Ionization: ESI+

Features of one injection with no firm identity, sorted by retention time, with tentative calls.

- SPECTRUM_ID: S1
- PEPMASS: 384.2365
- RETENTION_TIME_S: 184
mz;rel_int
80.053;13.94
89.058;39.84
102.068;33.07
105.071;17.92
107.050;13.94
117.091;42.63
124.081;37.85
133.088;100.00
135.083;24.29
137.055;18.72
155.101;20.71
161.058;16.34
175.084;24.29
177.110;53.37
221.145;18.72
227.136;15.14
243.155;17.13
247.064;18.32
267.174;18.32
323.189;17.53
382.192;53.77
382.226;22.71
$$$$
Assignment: Tentative composition C20H34NO6+. This scan alone may not settle the call.

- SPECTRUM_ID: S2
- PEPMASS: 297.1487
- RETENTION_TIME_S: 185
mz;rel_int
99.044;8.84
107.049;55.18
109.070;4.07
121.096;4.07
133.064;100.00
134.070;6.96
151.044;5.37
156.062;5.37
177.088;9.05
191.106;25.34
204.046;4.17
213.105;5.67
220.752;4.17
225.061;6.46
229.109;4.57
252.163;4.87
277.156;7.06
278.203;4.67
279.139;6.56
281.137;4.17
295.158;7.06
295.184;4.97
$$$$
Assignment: Ion C19H21O3+, likely [M+H]+ of C19H20O3; structure open. Confidence 0.81.

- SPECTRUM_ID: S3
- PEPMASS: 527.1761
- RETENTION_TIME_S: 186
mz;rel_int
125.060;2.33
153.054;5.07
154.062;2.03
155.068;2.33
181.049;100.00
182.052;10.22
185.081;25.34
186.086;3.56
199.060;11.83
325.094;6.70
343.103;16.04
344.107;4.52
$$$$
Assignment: [M+H]+ of C24H30O13; a weak lead is COc1cc(C(=O)OCC2OC(Oc3cc(OC)c(OC)c(OC)c3)C(O)C(O)C2O)cc(OC)c1O or something close to it. Class: Tannins. Confidence 0.53.
Structure candidates for C24H30O13 [M+H]+, most likely first: COc1cc(C(=O)OCC2OC(Oc3cc(OC)c(OC)c(OC)c3)C(O)C(O)C2O)cc(OC)c1O, p=12%; COc1cc(OC)c(OC2OC(COC(=O)c3cc(OC)c(O)c(OC)c3)C(O)C(O)C2O)c(OC)c1 (in silico), p=4%; not listed, p=84%

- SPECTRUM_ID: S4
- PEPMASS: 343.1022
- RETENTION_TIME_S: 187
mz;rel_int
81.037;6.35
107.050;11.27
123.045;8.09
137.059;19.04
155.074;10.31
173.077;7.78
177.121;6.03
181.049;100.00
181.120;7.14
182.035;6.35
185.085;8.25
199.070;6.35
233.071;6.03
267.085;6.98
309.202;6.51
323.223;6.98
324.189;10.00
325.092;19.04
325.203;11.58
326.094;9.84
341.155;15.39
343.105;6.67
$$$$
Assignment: Precursor loses H2O to 325.092, C6H10O5 to 181.049. Ion C15H19O9+, likely [M+H]+ of C15H18O9; structure open. Confidence 0.74.

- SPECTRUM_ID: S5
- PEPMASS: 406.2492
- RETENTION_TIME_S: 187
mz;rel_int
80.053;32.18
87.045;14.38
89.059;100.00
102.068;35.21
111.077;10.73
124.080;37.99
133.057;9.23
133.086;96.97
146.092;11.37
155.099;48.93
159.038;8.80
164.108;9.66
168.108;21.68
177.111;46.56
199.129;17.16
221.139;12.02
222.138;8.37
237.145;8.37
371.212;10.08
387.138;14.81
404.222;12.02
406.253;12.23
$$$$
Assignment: Precursor loses H2O + NH3 to 371.212. Small ions: 133.086 C6H13O3+, 89.059 C4H9O2+. Often a marker: 133.086 (polyethylene glycol unit), 89.059 (polyethylene glycol unit); isomers are possible.

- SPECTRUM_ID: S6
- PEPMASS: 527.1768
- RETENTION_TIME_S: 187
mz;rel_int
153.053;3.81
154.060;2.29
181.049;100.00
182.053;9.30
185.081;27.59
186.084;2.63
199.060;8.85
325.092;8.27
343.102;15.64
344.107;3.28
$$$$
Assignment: [M+H]+ of C24H30O13; a weak lead is COc1cc(C(=O)OCC2OC(Oc3cc(OC)c(OC)c(OC)c3)C(O)C(O)C2O)cc(OC)c1O or something close to it. Class: Tannins. Confidence 0.53.
Structure candidates for C24H30O13 [M+H]+, most likely first: COc1cc(C(=O)OCC2OC(Oc3cc(OC)c(OC)c(OC)c3)C(O)C(O)C2O)cc(OC)c1O, p=12%; COc1cc(OC)c(OC2OC(COC(=O)c3cc(OC)c(O)c(OC)c3)C(O)C(O)C2O)c(OC)c1 (in silico), p=4%; not listed, p=84%

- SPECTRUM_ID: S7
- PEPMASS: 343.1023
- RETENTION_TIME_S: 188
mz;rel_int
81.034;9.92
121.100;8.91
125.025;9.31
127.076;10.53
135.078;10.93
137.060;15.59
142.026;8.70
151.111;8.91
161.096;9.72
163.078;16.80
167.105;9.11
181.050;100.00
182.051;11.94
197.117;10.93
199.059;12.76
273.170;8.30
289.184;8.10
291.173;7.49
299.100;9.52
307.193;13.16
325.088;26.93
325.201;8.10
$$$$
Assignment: Precursor loses C6H10O5 to 181.050. Tentative composition C15H19O9+. Confidence 0.89.

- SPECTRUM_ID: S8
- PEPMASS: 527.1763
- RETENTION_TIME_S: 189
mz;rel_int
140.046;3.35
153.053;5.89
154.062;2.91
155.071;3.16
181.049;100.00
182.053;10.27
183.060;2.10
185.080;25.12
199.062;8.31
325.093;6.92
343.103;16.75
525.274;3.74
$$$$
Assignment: [M+H]+ of C24H30O13; a weak lead is COc1cc(C(=O)OCC2OC(Oc3cc(OC)c(OC)c(OC)c3)C(O)C(O)C2O)cc(OC)c1O or something close to it. Confidence 0.53.
Structure candidates for C24H30O13 [M+H]+, most likely first: COc1cc(C(=O)OCC2OC(Oc3cc(OC)c(OC)c(OC)c3)C(O)C(O)C2O)cc(OC)c1O, p=12%; COc1cc(OC)c(OC2OC(COC(=O)c3cc(OC)c(O)c(OC)c3)C(O)C(O)C2O)c(OC)c1 (in silico), p=4%; not listed, p=84%

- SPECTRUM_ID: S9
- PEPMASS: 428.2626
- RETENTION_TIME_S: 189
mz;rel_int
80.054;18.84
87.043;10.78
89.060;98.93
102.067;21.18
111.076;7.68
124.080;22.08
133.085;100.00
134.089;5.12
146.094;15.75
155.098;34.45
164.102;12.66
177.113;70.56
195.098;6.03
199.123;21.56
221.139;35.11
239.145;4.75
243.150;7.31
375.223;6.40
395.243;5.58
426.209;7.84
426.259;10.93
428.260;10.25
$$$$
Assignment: Tentative composition C22H38NO7+. This scan alone may not settle the call. Confidence 0.81.

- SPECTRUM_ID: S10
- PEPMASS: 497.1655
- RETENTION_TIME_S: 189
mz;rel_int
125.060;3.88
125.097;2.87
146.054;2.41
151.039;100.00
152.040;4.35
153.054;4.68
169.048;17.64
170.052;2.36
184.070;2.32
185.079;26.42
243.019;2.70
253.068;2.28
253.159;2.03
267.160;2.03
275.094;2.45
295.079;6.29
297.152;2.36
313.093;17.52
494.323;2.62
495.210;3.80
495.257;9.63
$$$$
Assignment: Ion C23H29O12+, likely [M+H]+ of C23H28O12; structure open. This scan alone may not settle the call. Confidence 0.72.

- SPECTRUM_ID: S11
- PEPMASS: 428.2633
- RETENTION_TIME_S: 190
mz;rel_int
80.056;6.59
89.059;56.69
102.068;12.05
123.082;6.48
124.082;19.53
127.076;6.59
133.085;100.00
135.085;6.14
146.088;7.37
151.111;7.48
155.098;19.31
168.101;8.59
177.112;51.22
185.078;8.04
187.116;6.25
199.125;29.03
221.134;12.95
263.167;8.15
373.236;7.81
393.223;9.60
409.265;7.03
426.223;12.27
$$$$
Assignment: Tentative composition C22H38NO7+. Confidence 0.57.

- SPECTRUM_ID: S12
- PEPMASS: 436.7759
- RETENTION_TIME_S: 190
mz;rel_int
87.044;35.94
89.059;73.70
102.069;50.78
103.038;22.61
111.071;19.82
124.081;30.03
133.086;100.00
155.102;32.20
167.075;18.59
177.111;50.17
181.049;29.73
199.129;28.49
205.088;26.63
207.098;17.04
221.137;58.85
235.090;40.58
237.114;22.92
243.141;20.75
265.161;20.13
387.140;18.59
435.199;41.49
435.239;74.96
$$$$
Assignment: Small ions: 133.086 C6H13O3+, 89.059 C4H9O2+, 87.044 C4H7O2+. Often a marker: 133.086 (polyethylene glycol unit), 89.059 (polyethylene glycol unit); isomers are possible.

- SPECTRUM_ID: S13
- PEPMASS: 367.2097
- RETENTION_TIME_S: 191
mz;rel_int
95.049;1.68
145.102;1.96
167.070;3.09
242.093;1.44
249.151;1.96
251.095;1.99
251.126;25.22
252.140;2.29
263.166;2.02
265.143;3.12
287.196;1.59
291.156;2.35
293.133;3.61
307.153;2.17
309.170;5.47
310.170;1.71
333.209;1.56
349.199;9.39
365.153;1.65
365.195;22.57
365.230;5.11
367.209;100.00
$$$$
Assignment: Precursor loses H2O to 349.199. Tentative composition C18H32NaO6+. Confidence 0.59.

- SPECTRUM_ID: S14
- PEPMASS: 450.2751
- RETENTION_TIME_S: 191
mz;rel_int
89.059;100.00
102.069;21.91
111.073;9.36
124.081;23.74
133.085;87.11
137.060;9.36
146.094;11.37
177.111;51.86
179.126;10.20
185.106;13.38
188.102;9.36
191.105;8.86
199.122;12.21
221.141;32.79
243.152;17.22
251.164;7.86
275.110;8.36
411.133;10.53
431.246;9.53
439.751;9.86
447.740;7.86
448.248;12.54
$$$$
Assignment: Small ions: 137.060 C8H9O2+, 89.059 C4H9O2+. Often a marker: 89.059 (polyethylene glycol unit); isomers are possible.

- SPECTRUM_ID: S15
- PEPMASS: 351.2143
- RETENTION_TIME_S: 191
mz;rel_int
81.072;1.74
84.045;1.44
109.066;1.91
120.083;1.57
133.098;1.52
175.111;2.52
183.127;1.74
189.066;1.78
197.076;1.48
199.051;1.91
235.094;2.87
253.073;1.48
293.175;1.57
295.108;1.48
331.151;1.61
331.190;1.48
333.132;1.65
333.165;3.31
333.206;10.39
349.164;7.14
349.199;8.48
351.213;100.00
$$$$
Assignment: Tentative composition C18H32NaO5+. The call may need more than this one scan.

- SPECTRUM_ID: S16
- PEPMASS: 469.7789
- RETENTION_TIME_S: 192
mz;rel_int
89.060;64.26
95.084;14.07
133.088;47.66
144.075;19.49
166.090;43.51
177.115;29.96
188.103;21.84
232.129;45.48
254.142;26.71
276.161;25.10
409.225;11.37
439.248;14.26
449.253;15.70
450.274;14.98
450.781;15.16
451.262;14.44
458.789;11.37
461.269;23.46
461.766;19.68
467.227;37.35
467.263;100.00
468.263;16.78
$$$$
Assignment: Small ions: 89.060 C4H9O2+. Often a marker: 89.060 (polyethylene glycol unit); isomers are possible.

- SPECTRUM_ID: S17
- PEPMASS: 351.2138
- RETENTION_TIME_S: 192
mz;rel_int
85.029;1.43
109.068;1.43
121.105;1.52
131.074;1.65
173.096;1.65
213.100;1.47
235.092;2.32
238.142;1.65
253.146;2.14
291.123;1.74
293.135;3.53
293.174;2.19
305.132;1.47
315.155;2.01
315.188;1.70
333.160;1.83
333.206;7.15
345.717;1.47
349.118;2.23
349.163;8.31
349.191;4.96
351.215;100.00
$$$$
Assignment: Tentative composition C18H32NaO5+. The call may need more than this one scan.

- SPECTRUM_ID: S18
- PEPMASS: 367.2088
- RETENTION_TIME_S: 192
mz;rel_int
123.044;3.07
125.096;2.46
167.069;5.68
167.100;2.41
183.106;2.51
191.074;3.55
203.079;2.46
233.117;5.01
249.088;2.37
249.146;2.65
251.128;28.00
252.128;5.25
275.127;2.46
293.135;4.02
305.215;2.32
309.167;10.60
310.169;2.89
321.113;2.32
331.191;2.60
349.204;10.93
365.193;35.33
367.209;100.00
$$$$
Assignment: Tentative composition C18H32NaO6+.

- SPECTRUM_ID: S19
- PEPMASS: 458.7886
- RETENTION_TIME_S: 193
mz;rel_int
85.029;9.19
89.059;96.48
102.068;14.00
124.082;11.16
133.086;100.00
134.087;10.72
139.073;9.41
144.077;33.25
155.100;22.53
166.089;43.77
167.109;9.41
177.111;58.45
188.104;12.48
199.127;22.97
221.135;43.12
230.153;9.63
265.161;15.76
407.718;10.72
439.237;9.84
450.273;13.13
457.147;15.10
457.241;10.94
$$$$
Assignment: Small ions: 133.086 C6H13O3+, 89.059 C4H9O2+. Often a marker: 133.086 (polyethylene glycol unit), 89.059 (polyethylene glycol unit); isomers are possible.

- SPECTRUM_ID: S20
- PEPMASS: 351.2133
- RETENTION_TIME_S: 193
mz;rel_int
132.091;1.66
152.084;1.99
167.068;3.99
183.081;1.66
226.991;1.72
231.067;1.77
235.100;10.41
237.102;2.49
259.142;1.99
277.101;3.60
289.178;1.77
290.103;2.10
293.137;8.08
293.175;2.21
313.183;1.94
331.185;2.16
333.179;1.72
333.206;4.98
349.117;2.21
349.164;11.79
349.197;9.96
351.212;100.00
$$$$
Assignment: Not annotated.

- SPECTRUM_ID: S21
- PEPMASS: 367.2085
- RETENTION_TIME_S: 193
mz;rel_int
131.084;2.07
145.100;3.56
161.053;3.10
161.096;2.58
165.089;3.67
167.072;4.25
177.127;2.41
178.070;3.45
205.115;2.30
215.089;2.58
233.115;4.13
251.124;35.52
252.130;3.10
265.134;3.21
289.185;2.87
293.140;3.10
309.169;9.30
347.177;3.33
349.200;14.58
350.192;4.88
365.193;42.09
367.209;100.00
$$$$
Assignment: Tentative composition C18H32NaO6+.

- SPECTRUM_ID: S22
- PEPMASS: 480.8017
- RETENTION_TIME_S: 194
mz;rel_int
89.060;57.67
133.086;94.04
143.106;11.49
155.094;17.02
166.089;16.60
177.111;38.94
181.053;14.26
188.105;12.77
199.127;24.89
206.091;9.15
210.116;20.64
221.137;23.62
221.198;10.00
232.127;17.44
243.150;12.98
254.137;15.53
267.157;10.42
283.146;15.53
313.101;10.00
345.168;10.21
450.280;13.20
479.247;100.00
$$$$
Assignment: Small ions: 143.106 C8H15O2+, 133.086 C6H13O3+. Often a marker: 133.086 (polyethylene glycol unit); isomers are possible.
